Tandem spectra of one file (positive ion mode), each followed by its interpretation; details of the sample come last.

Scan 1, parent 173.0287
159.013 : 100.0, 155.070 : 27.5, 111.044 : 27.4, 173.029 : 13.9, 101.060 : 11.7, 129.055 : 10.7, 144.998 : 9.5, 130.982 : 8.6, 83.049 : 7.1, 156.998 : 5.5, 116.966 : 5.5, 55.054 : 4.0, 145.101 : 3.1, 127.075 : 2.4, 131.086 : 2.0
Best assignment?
Small ions: 111.044 C6H7O2+, 101.060 C5H9O2+, 83.049 C5H7O+. Formula: undetermined. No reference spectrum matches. Observed at 798 s.

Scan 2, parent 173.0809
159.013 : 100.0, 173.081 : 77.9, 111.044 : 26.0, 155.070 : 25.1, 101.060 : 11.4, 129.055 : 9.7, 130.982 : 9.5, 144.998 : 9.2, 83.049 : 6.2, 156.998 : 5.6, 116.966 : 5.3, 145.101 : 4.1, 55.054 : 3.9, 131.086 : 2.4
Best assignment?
The ion is C8H13O4+. May be an in-source fragment. Observed at 807 s.

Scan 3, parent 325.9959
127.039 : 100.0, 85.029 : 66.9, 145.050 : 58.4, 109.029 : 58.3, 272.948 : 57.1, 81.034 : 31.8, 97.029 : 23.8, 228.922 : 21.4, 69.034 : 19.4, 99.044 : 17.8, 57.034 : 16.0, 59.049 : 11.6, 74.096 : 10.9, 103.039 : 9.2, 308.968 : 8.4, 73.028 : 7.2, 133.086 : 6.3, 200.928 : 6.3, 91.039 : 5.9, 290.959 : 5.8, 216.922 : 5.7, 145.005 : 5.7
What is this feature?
Tentatively Chloralose, OCC(O)C1OC2OC(C(Cl)(Cl)Cl)OC2C1O or a related isomer (C8H11Cl3O6, [M+NH4]+). Observed at 812 s.
Fragment ions: 57.034 = C3H5O+; 59.049 = C3H7O+; 69.034 = C4H5O+; 73.028 = C3H5O2+; 81.034 = C5H5O+; 85.029 = C4H5O2+; 91.039 = C3H7O3+; 97.029 = C5H5O2+; 99.044 = C5H7O2+; 103.039 = C4H7O3+; 109.029 = C6H5O2+; 127.039 = C6H7O3+; 133.086 = C6H13O3+; 145.005 = C6H6ClO2+; 145.050 = C6H9O4+; 200.928 = C5H4Cl3O2+; 216.922 = C5H4Cl3O3+; 228.922 = C6H4Cl3O3+ (loss of C2H11NO3); 272.948 = C8H8Cl3O4+ (loss of 2 H2O + NH3); 290.959 = C8H10Cl3O5+ (loss of H2O + NH3); 308.968 = C8H12Cl3O6+ (loss of NH3)
Candidates for C8H11Cl3O6 [M+NH4]+, with the chance of each: Chloralose, OCC(O)C1OC2OC(C(Cl)(Cl)Cl)OC2C1O: 0.24; other: 0.76

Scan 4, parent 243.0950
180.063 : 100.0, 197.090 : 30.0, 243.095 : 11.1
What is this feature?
[M+H]+ of C8H13F3N2O3; best candidate, uncertain: N(6)-trifluoroacetyl-lysine, NC(CCCCNC(=O)C(F)(F)F)C(=O)O. Observed at 805 s.
Fragment ions: 180.063 = C7H9F3NO+ (loss of CH5NO2); 197.090 = C7H12F3N2O+ (loss of CH2O2); 243.095 = C8H14F3N2O3+ precursor
Candidates for C8H13F3N2O3 [M+H]+, with the chance of each: N(6)-trifluoroacetyl-lysine, NC(CCCCNC(=O)C(F)(F)F)C(=O)O: 0.64; other: 0.36

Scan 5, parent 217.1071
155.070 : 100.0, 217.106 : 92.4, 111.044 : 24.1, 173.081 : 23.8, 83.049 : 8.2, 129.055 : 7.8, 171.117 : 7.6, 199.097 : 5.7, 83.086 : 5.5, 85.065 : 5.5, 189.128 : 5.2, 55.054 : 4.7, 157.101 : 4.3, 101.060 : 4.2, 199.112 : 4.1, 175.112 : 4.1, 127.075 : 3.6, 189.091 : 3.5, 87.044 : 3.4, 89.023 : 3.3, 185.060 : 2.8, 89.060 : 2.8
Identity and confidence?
Tentatively Lactone G (AA-DEG), O=C1CCCCC(=O)OCCOCCO1 or a related isomer (C10H16O5, [M+H]+). Observed at 812 s.
Fragment ions: 55.054 = C4H7+; 83.049 = C5H7O+; 83.086 = C6H11+; 85.065 = C5H9O+; 101.060 = C5H9O2+; 111.044 = C6H7O2+; 129.055 = C6H9O3+ (loss of C4H8O2); 155.070 = C8H11O3+ (loss of C2H6O2); 173.081 = C8H13O4+ (loss of C2H4O); 199.097 = C10H15O4+ (loss of H2O); 217.106 = C10H17O5+ precursor
Candidates for C10H16O5 [M+H]+, with the chance of each: Lactone G (AA-DEG), O=C1CCCCC(=O)OCCOCCO1: 0.45; other: 0.55

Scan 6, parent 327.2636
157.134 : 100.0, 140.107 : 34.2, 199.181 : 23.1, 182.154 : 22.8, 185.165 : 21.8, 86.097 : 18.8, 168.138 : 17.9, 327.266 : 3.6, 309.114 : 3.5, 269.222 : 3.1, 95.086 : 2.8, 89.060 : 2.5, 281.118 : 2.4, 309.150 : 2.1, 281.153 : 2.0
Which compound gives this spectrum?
C18H35N2O3+; most likely C18H34N2O3 as [M+H]+. No structure assigned. Observed at 813 s.
Fragment ions: 86.097 = C5H12N+; 140.107 = C8H14NO+; 157.134 = C8H17N2O+; 168.138 = C10H18NO+; 182.154 = C11H20NO+; 185.165 = C10H21N2O+; 199.181 = C11H23N2O+; 327.266 = C18H35N2O3+ precursor

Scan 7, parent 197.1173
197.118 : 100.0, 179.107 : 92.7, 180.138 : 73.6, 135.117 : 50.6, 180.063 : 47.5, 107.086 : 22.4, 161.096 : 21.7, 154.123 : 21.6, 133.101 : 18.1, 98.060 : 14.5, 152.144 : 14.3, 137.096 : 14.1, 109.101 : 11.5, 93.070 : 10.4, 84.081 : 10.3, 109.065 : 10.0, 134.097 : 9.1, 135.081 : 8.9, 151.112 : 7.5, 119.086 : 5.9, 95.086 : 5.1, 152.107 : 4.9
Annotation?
Mass differences fit H2O to 179.107, 2 H2O to 161.096, C2H4O2 to 137.096, CH2O2 + H2O to 133.101. Small ions: 152.107 C9H14NO+, 151.112 C10H15O+, 137.096 C9H13O+, 135.117 C10H15+, 135.081 C9H11O+, 134.097 C9H12N+, 133.101 C10H13+, 119.086 C9H11+, 109.101 C8H13+, 109.065 C7H9O+, 107.086 C8H11+, 95.086 C7H11+, 93.070 C7H9+. Formula: undetermined. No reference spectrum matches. Observed at 802 s.

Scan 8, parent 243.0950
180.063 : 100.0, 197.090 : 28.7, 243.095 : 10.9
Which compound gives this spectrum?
[M+H]+ of C8H13F3N2O3; best candidate, uncertain: N(6)-trifluoroacetyl-lysine, NC(CCCCNC(=O)C(F)(F)F)C(=O)O. Class: Carboxylic acids and derivatives. Observed at 794 s.
Fragment ions: 180.063 = C7H9F3NO+ (loss of CH5NO2); 197.090 = C7H12F3N2O+ (loss of CH2O2); 243.095 = C8H14F3N2O3+ precursor
Candidates for C8H13F3N2O3 [M+H]+, with the chance of each: N(6)-trifluoroacetyl-lysine, NC(CCCCNC(=O)C(F)(F)F)C(=O)O: 0.64; other: 0.36

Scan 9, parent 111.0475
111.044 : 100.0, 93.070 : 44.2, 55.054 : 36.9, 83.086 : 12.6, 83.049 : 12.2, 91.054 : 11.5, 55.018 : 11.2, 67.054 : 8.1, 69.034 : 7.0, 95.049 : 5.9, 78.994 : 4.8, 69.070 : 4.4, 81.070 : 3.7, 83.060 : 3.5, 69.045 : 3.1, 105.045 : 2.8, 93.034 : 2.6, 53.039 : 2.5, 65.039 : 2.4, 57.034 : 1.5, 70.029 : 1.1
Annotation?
Formula: undetermined. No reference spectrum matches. Observed at 804 s.

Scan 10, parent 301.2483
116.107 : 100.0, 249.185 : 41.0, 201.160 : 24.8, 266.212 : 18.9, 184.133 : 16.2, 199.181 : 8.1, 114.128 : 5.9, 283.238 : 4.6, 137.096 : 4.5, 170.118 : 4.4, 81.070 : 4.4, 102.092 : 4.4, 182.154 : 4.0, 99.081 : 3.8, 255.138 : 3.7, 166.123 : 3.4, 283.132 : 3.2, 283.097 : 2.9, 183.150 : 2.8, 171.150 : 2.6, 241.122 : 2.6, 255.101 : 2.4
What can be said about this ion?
Ion formula probably C16H33N2O3+. Observed at 800 s.
Fragment ions: 81.070 = C6H9+; 102.092 = C5H12NO+; 114.128 = C7H16N+; 116.107 = C6H14NO+; 137.096 = C9H13O+; 170.118 = C9H16NO2+; 184.133 = C10H18NO2+; 199.181 = C11H23N2O+; 201.160 = C10H21N2O2+; 266.212 = C16H28NO2+ (loss of H2O + NH3); 283.238 = C16H31N2O2+ (loss of H2O)

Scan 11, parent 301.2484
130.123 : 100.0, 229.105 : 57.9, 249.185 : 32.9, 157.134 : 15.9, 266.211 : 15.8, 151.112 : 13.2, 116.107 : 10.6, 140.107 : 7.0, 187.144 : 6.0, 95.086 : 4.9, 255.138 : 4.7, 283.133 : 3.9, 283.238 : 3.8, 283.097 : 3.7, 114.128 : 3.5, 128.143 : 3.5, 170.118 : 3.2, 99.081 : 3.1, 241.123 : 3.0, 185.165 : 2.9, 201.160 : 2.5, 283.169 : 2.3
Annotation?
Ion formula probably C16H33N2O3+. Observed at 814 s.
Fragment ions: 95.086 = C7H11+; 116.107 = C6H14NO+; 130.123 = C7H16NO+; 140.107 = C8H14NO+; 151.112 = C10H15O+; 157.134 = C8H17N2O+; 187.144 = C9H19N2O2+; 266.211 = C16H28NO2+ (loss of H2O + NH3)

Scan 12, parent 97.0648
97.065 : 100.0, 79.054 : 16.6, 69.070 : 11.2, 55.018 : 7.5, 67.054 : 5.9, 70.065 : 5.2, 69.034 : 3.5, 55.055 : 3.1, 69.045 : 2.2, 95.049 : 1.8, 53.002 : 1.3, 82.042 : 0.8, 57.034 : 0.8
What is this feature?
Mass differences fit H2O to 79.054, CO to 69.070, CH2O to 67.054, C3H6 to 55.018. Small ions: 95.049 C6H7O+, 79.054 C6H7+, 69.070 C5H9+, 69.045 C3H5N2+, 69.034 C4H5O+, 67.054 C5H7+, 55.055 C4H7+, 55.018 C3H3O+. Formula: undetermined. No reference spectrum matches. Observed at 794 s.

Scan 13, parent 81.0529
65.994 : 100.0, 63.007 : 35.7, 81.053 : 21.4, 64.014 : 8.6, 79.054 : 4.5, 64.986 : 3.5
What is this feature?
Ion formula probably C5H6N+. The selected precursor is its M+1 isotope peak. Observed at 802 s.

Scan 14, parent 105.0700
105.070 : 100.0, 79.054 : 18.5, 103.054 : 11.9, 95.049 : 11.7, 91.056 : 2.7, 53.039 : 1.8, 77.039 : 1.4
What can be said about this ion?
The ion is C8H9+. Observed at 795 s.

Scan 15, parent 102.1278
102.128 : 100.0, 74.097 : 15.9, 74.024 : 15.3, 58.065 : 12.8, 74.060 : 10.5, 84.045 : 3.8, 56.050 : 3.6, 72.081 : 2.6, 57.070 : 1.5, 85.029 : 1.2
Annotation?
C6H16N+; most likely C6H15N as [M+H]+. No structure assigned. Observed at 798 s.

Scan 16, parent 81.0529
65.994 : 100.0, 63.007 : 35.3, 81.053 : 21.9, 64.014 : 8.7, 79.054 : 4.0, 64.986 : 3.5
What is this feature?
Ion formula probably C5H6N+. The selected precursor is its M+1 isotope peak. Observed at 813 s.

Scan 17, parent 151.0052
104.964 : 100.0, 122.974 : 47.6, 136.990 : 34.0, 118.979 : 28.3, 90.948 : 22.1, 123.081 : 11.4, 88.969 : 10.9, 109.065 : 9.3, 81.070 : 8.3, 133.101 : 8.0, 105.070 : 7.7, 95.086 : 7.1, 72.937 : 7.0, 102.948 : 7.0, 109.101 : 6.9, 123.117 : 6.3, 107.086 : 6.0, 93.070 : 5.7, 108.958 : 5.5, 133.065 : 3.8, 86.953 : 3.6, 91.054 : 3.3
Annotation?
Likely inorganic or metal-containing ion. Observed at 802 s.

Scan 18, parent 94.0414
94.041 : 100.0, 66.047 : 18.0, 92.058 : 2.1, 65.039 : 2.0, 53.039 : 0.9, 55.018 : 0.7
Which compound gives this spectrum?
Mass differences fit CO to 66.047. Small ions: 65.039 C5H5+, 53.039 C4H5+. Formula: undetermined. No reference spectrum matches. Observed at 803 s.

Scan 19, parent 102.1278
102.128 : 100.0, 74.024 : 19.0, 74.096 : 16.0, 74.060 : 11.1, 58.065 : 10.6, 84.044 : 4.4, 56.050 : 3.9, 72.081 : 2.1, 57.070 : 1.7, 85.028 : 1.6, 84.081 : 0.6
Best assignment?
C6H16N+; most likely C6H15N as [M+H]+. No structure assigned. Observed at 820 s.

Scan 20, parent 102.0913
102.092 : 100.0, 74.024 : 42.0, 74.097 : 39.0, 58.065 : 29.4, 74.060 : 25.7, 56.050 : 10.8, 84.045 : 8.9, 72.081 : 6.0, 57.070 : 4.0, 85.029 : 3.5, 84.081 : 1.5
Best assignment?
The ion is C5H12NO+. Observed at 806 s.
Fragment ions: 56.050 = C3H6N+ (loss of C2H6O); 57.070 = C4H9+ (loss of CH3NO); 58.065 = C3H8N+ (loss of C2H4O); 72.081 = C4H10N+ (loss of CH2O); 74.060 = C3H8NO+ (loss of C2H4); 74.097 = C4H12N+ (loss of CO); 102.092 = C5H12NO+ precursor

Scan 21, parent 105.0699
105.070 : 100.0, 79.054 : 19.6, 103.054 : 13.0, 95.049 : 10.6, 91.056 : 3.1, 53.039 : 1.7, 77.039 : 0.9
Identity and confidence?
The ion is C8H9+. Observed at 816 s.

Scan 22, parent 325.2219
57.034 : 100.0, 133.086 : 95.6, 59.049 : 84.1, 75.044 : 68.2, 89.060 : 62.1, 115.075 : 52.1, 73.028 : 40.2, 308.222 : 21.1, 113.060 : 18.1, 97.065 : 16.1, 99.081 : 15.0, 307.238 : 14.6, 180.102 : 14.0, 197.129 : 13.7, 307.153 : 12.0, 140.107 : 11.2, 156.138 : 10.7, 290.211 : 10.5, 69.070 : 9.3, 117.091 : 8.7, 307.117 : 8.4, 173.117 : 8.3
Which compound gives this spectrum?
C15H33O7+; most likely C15H32O7 as [M+H]+. No structure assigned. Observed at 817 s.
Fragment ions: 57.034 = C3H5O+; 59.049 = C3H7O+; 69.070 = C5H9+; 73.028 = C3H5O2+; 75.044 = C3H7O2+; 89.060 = C4H9O2+; 97.065 = C6H9O+; 99.081 = C6H11O+; 113.060 = C6H9O2+; 115.075 = C6H11O2+; 117.091 = C6H13O2+; 133.086 = C6H13O3+; 173.117 = C9H17O3+

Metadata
Acquired on: Q Exactive HF
Extract: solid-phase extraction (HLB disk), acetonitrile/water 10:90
Method: LC-HRMS Q Exactive HF, positive mode
Material: river surface water
Setting: river, Luxembourg monitoring
Dataset: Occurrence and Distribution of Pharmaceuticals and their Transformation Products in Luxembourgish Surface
